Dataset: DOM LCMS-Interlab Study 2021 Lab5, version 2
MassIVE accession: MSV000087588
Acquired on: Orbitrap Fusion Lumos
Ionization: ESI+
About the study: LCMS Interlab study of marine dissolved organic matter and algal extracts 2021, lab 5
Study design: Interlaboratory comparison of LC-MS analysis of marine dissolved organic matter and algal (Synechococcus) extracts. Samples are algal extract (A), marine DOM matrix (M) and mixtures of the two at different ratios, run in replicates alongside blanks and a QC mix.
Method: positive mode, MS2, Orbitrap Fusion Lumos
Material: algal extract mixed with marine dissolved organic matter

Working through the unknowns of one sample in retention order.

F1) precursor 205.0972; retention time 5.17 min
67.0541 2 (C5H7+)
79.0540 2 (C6H7+)
81.0696 2 (C6H9+)
91.0541 4 (C7H7+)
93.0697 4 (C7H9+)
95.0853 3 (C7H11+)
105.0697 6 (C8H9+)
107.0854 5 (C8H11+ loss of C3H2N2O2)
117.0697 5 (C9H9+ loss of C2H4N2O2)
119.0854 4 (C9H11+ loss of C2H2N2O2)
121.0647 2 (C8H9O+ loss of C3H4N2O)
121.1010 2 (C9H13+ loss of C2N2O2)
123.0803 6 (C8H11O+ loss of C3H2N2O)
131.0854 6 (C10H11+ loss of CH2N2O2)
132.0807 5 (C9H10N+ loss of C2H3NO2)
133.1011 2 (C10H13+ loss of CN2O2)
135.0803 3 (C9H11O+ loss of C2H2N2O)
135.1167 2
145.0647 4 (C10H9O+ loss of CH4N2O)
145.1011 14
147.0804 4 (C10H11O+ loss of CH2N2O)
149.0596 1 (C9H9O2+ loss of C2H4N2)
149.0960 2 (C10H13O+ loss of CN2O)
159.0804 5
159.0916 13 (C10H11N2+ loss of CH2O2)
159.1168 6
161.0960 2
163.0753 2 (C10H11O2+ loss of CH2N2)
163.0865 2 (C9H11N2O+ loss of C2H2O)
163.1117 10
177.0909 3
177.1273 2
187.0753 2
187.0865 2 (C11H11N2O+ loss of H2O)
187.1117 3
205.0972 100 (precursor)
Interpretation: Ion C11H13N2O2+, likely [M+H]+ of C11H12N2O2; structure open.

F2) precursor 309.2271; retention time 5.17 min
59.0490 100 (C3H7O+)
81.0697 5 (C6H9+)
93.0696 5 (C7H9+)
95.0489 5 (C6H7O+)
105.0697 5 (C8H9+)
109.0646 5 (C7H9O+)
117.0908 16 (C6H13O2+)
119.0853 4 (C9H11+)
131.0854 4 (C10H11+)
133.1010 5 (C10H13+)
145.1010 5 (C11H13+)
147.0803 5 (C10H11O+)
149.0959 5 (C10H13O+)
157.1010 7 (C12H13+)
159.1166 7 (C12H15+)
161.0959 8 (C11H13O+)
171.1166 5
175.0752 5
175.1116 8
185.0960 6
189.0908 11
199.1118 6
203.0702 4
203.1066 12
217.1221 9
219.1378 5
227.1068 5
231.1015 9
245.1171 13
249.1119 7
259.0714 5
263.1278 7
273.1120 6
277.0823 7
291.1227 10
291.1592 6
Interpretation: [M+H]+ of C15H32O6; probably PPG (5), CC(O)COC(C)COC(C)COC(C)COC(C)CO or a near isomer. Likely class: Organooxygen compounds.
Possible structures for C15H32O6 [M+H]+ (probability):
  PPG (5), CC(O)COC(C)COC(C)COC(C)COC(C)CO (0.43)
  CC(O)COCC(C)OC(C)COCC(C)OC(C)CO (0.04)
  2-[2-(2-hydroxypropoxy)propoxy]-7-methyloctane-1,5,7-triol, CC(O)COC(C)COC(CO)CCC(O)CC(C)(C)O (0.03)
  something else (0.50)

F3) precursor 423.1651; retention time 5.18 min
95.0490 16 (C6H7O+)
109.0646 19 (C7H9O+)
163.0751 17 (C10H11O2+)
173.0961 16 (C12H13O+)
185.0960 16 (C13H13O+)
201.0909 16 (C13H13O2+)
215.1064 16 (C14H15O2+)
227.1066 16 (C15H15O2+)
243.1017 16 (C15H15O3+)
253.1223 15 (C17H17O2+)
255.1013 16 (C16H15O3+)
257.1173 18 (C16H17O3+)
271.1328 19 (C17H19O3+)
281.1176 17 (C18H17O3+)
295.1329 16 (C19H19O3+)
299.1276 30 (C18H19O4+)
313.1071 19 (C18H17O5+)
313.1437 24 (C19H21O4+)
317.1386 20 (C18H21O5+)
327.1225 19 (C19H19O5+ loss of C2H8O4)
331.1175 17 (C18H19O6+ loss of C3H8O3)
331.1537 23 (C19H23O5+ loss of C2H4O4)
341.1385 27 (C20H21O5+ loss of CH6O4)
345.1338 37 (C19H21O6+ loss of C2H6O3)
359.1492 33 (C20H23O6+ loss of CH2O2 + H2O)
363.1446 30
373.1299 21
377.1602 35
387.1444 31
387.1806 19
391.1424 18
405.1190 16
405.1562 56
405.1926 19
406.1567 18
423.1659 100 (precursor)
Interpretation: Ion C21H27O9+, likely [M+H]+ of C21H26O9; structure open.

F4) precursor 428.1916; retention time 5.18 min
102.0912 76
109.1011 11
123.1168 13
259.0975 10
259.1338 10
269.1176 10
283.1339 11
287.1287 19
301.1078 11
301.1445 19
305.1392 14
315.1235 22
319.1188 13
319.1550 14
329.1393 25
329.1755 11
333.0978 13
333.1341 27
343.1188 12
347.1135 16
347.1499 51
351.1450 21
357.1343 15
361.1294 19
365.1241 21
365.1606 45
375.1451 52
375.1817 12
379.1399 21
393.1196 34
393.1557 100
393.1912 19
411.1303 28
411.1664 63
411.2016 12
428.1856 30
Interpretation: The ion is C20H30NO9+.

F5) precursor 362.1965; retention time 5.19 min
91.0540 33 (C7H7+)
93.0697 7 (C7H9+)
95.0853 6 (C7H11+)
105.0697 5 (C8H9+)
107.0853 7 (C8H11+)
109.0646 8 (C7H9O+)
110.0599 6 (C6H8NO+)
111.0802 6 (C7H11O+)
117.0696 9 (C9H9+)
118.0497 7 (C4H8NO3+)
121.0645 5 (C8H9O+)
128.0703 5 (C6H10NO2+)
129.0697 11 (C10H9+)
131.0854 18 (C10H11+)
133.0647 5 (C9H9O+)
133.1010 6 (C10H13+)
135.0803 8 (C9H11O+)
141.0697 7 (C11H9+)
143.0854 5 (C11H11+)
150.0912 11 (C9H12NO+)
151.1115 10 (C10H15O+)
155.0854 5 (C12H11+)
158.0964 8 (C11H12N+)
159.0802 14 (C11H11O+)
169.1011 5 (C13H13+)
223.1482 12 (C17H19+)
251.1429 12 (C18H19O+)
252.1597 5 (C14H22NO3+)
268.1696 22 (C18H22NO+ loss of C2H6O4)
269.1535 9 (C18H21O2+ loss of C2H7NO3)
280.1906 45 (C16H26NO3+ loss of C4H2O2)
286.1801 8 (C18H24NO2+ loss of C2H4O3)
298.2017 5
344.1508 11
344.1879 60
362.1949 100 (precursor)
Interpretation: Ion C20H28NO5+, likely [M+H]+ of C20H27NO5; structure open.

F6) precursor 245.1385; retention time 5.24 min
55.0541 61 (C4H7+)
57.0334 30 (C3H5O+)
67.0541 23 (C5H7+)
69.0697 20 (C5H9+)
79.0540 28 (C6H7+)
81.0696 28 (C6H9+)
83.0853 39 (C6H11+)
93.0697 32 (C7H9+)
95.0853 15 (C7H11+)
97.1009 100 (C7H13+)
107.0853 37 (C8H11+)
119.0853 20 (C9H11+)
121.1009 71 (C9H13+)
125.0959 84 (C8H13O+)
129.0696 15 (C10H9+)
131.0854 15 (C10H11+)
135.0802 16 (C9H11O+)
135.1167 17 (C10H15+)
139.1115 31 (C9H15O+)
143.0853 28 (C11H11+)
145.1009 23 (C11H13+)
157.1010 41
163.1115 27 (C11H15O+ loss of CH6O4)
171.0802 25
171.1167 34
185.0958 37
185.1322 23
189.1119 70 (C9H17O4+ loss of C3H4O)
199.0751 17
199.1115 31
203.1063 14
210.1204 65
217.1219 17
227.1275 21 (C12H19O4+ loss of H2O)
228.1311 16
245.1382 93 (precursor)
Interpretation: The ion is C12H21O5+. A better scan would help confirm this.

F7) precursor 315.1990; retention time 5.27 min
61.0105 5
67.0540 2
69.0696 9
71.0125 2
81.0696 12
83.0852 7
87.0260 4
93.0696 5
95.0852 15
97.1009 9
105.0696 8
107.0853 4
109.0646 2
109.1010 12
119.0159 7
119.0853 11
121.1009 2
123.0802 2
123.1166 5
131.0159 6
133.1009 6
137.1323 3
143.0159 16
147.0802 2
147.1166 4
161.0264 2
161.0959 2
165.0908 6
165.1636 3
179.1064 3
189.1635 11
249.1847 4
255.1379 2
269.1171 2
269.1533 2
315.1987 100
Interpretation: Formula candidates: C17H31O3S+ (100% of fragment height). If C17H31O3S+: fragments: 249.1847 C16H25O2+, 189.1635 C14H21+, 179.1064 C11H15O2+, 165.1636 C12H21+, 165.0908 C10H13O2+, 161.0959 C11H13O+, 161.0264 C6H9O3S+, 147.1166 C11H15+, 147.0802 C10H11O+, 143.0159 C6H7O2S+, 137.1323 C10H17+, 133.1009 C10H13+, 131.0159 C5H7O2S+, 123.1166 C9H15+, 123.0802 C8H11O+, 121.1009 C9H13+, 119.0853 C9H11+, 119.0159 C4H7O2S+, 109.1010 C8H13+, 109.0646 C7H9O+, 107.0853 C8H11+, 105.0696 C8H9+, 97.1009 C7H13+, 95.0852 C7H11+, 93.0696 C7H9+, 87.0260 C4H7S+, 83.0852 C6H11+, 81.0696 C6H9+, 71.0125 C3H3O2+, 69.0696 C5H9+, 67.0540 C5H7+, 61.0105 C2H5S+.

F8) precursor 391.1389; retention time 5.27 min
111.0439 23 (C6H7O2+)
114.0911 24
123.0439 10 (C7H7O2+)
185.0960 11 (C13H13O+)
197.0959 11 (C14H13O+)
199.1117 10 (C14H15O+)
211.1117 13 (C15H15O+)
225.0910 10 (C15H13O2+)
229.1221 11 (C15H17O2+)
239.1066 14 (C16H15O2+)
243.1013 11 (C15H15O3+)
243.1379 10 (C16H19O2+)
253.1224 13 (C17H17O2+)
257.1170 13 (C16H17O3+)
267.0861 20 (C13H15O6+)
267.1019 12 (C17H15O3+)
267.1381 12 (C18H19O2+)
271.1328 10 (C17H19O3+)
281.1175 11 (C18H17O3+)
285.1122 19 (C17H17O4+)
285.1484 14 (C18H21O3+)
299.1280 16 (C18H19O4+ loss of C2H4O4)
313.1071 18 (C18H17O5+ loss of C2H6O3)
313.1436 20 (C19H21O4+ loss of CH2O4)
317.1383 12 (C18H21O5+ loss of C2H2O3)
327.1229 21 (C19H19O5+ loss of CH2O2 + H2O)
327.1593 21
331.1178 16 (C18H19O6+ loss of C2H4O2)
331.1541 15
345.1335 29 (C19H21O6+ loss of CH2O2)
345.1702 22
355.1175 12 (C20H19O6+ loss of 2 H2O)
355.1547 15
373.1286 31 (C20H21O7+ loss of H2O)
373.1652 33
391.1385 100 (precursor)
Interpretation: The ion is C20H23O8+.
